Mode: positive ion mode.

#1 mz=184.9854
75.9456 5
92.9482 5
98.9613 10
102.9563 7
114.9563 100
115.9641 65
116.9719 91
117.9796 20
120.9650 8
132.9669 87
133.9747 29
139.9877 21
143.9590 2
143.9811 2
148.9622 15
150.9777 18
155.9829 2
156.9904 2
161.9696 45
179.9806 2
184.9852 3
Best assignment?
Reads as inorganic or metal-containing ion. (p = 0.80). RT 9.6 min.

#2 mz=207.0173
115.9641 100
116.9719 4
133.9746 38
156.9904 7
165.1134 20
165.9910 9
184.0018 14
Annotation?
Reads as inorganic or metal-containing ion. This scan alone may not settle the call. (p = 0.78). RT 9.7 min.

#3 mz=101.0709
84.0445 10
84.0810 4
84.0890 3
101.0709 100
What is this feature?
Ion C4H9N2O+, likely [M+H]+ of C4H8N2O; structure open. (p = 0.78). RT 9.7 min.
Assigned peaks: 101.0709 = C4H9N2O+ (precursor); 84.0445 = C4H6NO+ (loss of NH3)

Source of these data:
Sample origin: Homo sapiens
Mass spectrometer: Q Exactive
Sample: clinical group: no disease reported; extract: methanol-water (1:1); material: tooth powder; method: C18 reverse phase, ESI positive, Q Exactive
Project: phase2 1000 teeth
